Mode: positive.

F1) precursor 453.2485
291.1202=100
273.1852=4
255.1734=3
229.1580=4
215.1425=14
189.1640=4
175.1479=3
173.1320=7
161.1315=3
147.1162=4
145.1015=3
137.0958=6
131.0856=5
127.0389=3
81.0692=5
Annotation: Tentative composition C24H37O8+. Retention time: 9.4 min.

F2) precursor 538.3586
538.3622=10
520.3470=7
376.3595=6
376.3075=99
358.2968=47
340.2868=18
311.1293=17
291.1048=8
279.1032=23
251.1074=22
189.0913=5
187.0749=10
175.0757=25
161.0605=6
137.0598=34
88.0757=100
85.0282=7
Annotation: Small ions: 88.0757 C4H10NO+, 85.0282 C4H5O2+. Formula: undetermined. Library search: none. Retention time: 9.7 min.

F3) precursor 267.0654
267.0650=100 C16H11O4+ precursor
265.3157=1
239.0699=33 C15H11O3+ (loss of CO)
213.0546=10 C13H9O3+ (loss of C3H2O)
211.0748=3 C14H11O2+ (loss of C2O2)
193.0648=1
185.0589=3 C12H9O2+ (loss of C4H2O2)
183.0795=2 C13H11O+ (loss of C3O3)
171.0438=1 C11H7O2+ (loss of C5H4O2)
165.0692=3 C13H9+ (loss of C3H2O4)
163.1113=4
159.0058=1
157.0645=8
155.0849=1
153.0695=1
90.8634=1
Annotation: Ion C16H11O4+, likely [M+H]+ of C16H10O4; structure open. Retention time: 9.1 min.

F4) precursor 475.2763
396.3336=5
313.0700=8
261.1447=13
241.2769=5
218.7625=5
215.1382=22 C10H19N2O3+
201.1884=5
187.1437=100 C9H19N2O2+
148.0596=14 C5H10NO4+
86.0960=23 C5H12N+
Annotation: [M+H]+ of C21H38N4O8; a weak lead is CCC(C)C(N)C(=O)NC(CC(C)C)C(=O)NC(C(=O)NC(CCC(=O)O)C(=O)O)C(C)O or something close to it. Retention time: 8.0 min.

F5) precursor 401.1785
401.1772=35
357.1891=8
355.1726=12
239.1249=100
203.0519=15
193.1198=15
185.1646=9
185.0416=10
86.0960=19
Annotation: Precursor loses CH2O2 to 355.1726, C6H10O5 to 239.1249. Small ions: 86.0960 C5H12N+. Commonly read as 86.0960 (leucine or isoleucine immonium), though other structures fit. Formula: undetermined. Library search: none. Retention time: 8.9 min.

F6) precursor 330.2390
325.9019=6
315.0864=11
302.0343=5
171.1488=100 C9H19N2O+ (loss of C7H13NO3)
86.0959=20 C5H12N+
Annotation: Ion C16H32N3O4+, likely [M+H]+ of C16H31N3O4; structure open. Retention time: 8.3 min.
Possible structures for C16H31N3O4 [M+H]+ (probability): Val-Val-Ile, CCC(C)C(NC(=O)C(NC(=O)C(N)C(C)C)C(C)C)C(=O)O 0.24; not listed 0.76

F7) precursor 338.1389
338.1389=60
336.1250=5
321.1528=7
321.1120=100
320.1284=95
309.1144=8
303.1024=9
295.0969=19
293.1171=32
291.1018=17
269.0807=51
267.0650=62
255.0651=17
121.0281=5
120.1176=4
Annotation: Composition C20H20NO4+; not identified further. Retention time: 9.0 min.

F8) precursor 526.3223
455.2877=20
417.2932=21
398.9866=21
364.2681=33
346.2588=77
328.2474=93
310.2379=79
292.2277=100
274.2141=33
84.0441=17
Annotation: Precursor loses C6H10O5 to 364.2681. Small ions: 84.0441 C4H6NO+. Commonly read as 84.0441 (glutamate or glutamine fragment), though other structures fit. Formula: undetermined. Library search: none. Retention time: 8.2 min.

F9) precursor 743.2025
449.1067=49 C21H21O11+
329.0648=9 C17H13O7+
287.0547=100 C15H11O6+
Annotation: [M]+ of C32H39O20; a weak lead is Cyanidin-3-O-sambubioside-5-O-glucoside, OCC1OC(Oc2cc(O)cc3[o+]c(-c4ccc(O)c(O)c4)c(OC4OC(CO)C(O)C(O)C4OC4OCC(O)C(O)C4O)cc23)C(O)C(O)C1O or something close to it. Retention time: 8.1 min.
Possible structures for C32H39O20 [M]+ (probability): Cyanidin-3-O-sambubioside-5-O-glucoside, OCC1OC(Oc2cc(O)cc3[o+]c(-c4ccc(O)c(O)c4)c(OC4OC(CO)C(O)C(O)C4OC4OCC(O)C(O)C4O)cc23)C(O)C(O)C1O 0.22; not listed 0.78

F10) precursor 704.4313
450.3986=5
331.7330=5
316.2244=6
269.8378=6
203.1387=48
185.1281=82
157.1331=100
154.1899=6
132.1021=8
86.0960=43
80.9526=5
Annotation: Small ions: 157.1331 C8H17N2O+, 86.0960 C5H12N+. Commonly read as 86.0960 (leucine or isoleucine immonium), though other structures fit. Formula: undetermined. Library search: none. Retention time: 8.6 min.

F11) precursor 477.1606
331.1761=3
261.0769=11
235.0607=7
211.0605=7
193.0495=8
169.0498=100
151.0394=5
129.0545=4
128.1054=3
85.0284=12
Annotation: Small ions: 169.0498 C9H5N4+, 85.0284 C4H5O2+. Formula: undetermined. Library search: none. Retention time: 8.2 min.

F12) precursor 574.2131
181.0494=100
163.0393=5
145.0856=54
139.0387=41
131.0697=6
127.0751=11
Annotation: Small ions: 145.0856 C7H13O3+, 139.0387 C7H7O3+, 131.0697 C6H11O3+, 127.0751 C7H11O2+. Formula: undetermined. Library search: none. Retention time: 9.0 min.

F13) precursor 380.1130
380.1130=22 C21H18NO6+ precursor
335.0913=56
319.0963=51 C20H15O4+ (loss of CH3NO2)
293.0807=100 C18H13O4+ (loss of C3H5NO2)
281.0807=11 C17H13O4+ (loss of C4H5NO2)
Annotation: Tentative composition C21H18NO6+. Retention time: 7.8 min.

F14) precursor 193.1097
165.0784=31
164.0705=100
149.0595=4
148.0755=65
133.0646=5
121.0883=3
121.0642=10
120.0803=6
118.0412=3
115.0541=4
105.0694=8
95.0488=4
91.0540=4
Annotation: Precursor loses C2H4 to 165.0784. Small ions: 121.0642 C8H9O+, 120.0803 C8H10N+. Formula: undetermined. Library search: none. Retention time: 7.8 min.

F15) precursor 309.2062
203.1424=10 C14H19O+ (loss of C4H10O3)
171.1165=11
165.0907=11 C10H13O2+ (loss of C8H16O2)
161.0957=9 C11H13O+ (loss of C7H16O3)
159.1162=12 C12H15+ (loss of C6H14O4)
157.1006=10 C12H13+ (loss of C6H16O4)
145.1008=11 C11H13+ (loss of C7H16O4)
137.0956=14 C9H13O+ (loss of C9H16O3)
133.1005=14 C10H13+ (loss of C8H16O4)
131.0848=9 C10H11+ (loss of C8H18O4)
121.1006=12 C9H13+ (loss of C9H16O4)
119.0850=19 C9H11+ (loss of C9H18O4)
109.1009=9 C8H13+
109.0641=9 C7H9O+
109.0279=9 C6H5O2+
107.0850=14 C8H11+
105.0695=12 C8H9+
95.0850=14 C7H11+
93.0694=12 C7H9+
85.0279=100 C4H5O2+
83.0487=15 C5H7O+
81.0694=11 C6H9+
Annotation: Ion C18H29O4+, likely [M+H]+ of C18H28O4; structure open. Retention time: 9.8 min.

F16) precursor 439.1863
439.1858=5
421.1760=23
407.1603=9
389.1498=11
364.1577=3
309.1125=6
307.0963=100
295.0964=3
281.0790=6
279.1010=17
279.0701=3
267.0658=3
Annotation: Candidate ion formulas, none certain: C19H32N2NaO6S+ (88% of fragment height). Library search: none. Retention time: 9.2 min.

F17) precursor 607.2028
316.0320=3
283.0961=100 C17H15O4+
Annotation: Tentative composition C29H35O14+. Retention time: 8.4 min.

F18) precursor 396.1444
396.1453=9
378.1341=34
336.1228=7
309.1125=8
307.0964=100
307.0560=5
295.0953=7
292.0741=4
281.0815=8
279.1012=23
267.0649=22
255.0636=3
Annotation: Composition C22H22NO6+; not identified further. Retention time: 8.8 min.

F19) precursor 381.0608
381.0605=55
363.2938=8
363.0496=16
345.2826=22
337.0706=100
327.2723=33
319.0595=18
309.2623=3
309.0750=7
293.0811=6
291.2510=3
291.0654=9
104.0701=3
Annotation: Tentative composition C20H13O8+. Retention time: 9.0 min.

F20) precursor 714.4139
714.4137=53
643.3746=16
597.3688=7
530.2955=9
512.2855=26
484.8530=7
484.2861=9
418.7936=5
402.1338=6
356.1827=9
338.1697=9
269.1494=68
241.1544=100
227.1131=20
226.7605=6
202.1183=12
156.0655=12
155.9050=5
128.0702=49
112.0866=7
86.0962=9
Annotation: Small ions: 128.0702 C6H10NO2+, 112.0866 C5H10N3+, 86.0962 C5H12N+. Formula: undetermined. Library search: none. Retention time: 9.3 min.

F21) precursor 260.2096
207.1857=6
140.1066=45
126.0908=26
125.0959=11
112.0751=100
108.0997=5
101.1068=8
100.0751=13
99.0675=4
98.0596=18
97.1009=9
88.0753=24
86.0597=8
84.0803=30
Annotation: Small ions: 101.1068 C5H13N2+, 97.1009 C7H13+, 84.0803 C5H10N+. Commonly read as 84.0803 (lysine or pipecolate immonium), though other structures fit. Formula: undetermined. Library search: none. Retention time: 8.8 min.

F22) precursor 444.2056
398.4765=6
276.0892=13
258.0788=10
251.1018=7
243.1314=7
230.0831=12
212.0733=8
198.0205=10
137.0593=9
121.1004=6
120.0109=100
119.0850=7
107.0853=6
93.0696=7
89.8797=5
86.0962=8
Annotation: Small ions: 137.0593 C8H9O2+, 121.1004 C9H13+, 119.0850 C9H11+, 107.0853 C8H11+, 93.0696 C7H9+, 86.0962 C5H12N+. Formula: undetermined. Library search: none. Retention time: 8.8 min.

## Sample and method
Source: Sorghum bicolor
Mass spectrometer: Orbitrap Fusion
Run details: strain: accession PI56; material: root; method: HSS T3 reversed-phase LC, positive ESI, Orbitrap Fusion
Title: Sorghum Root Metabolomics
Accession: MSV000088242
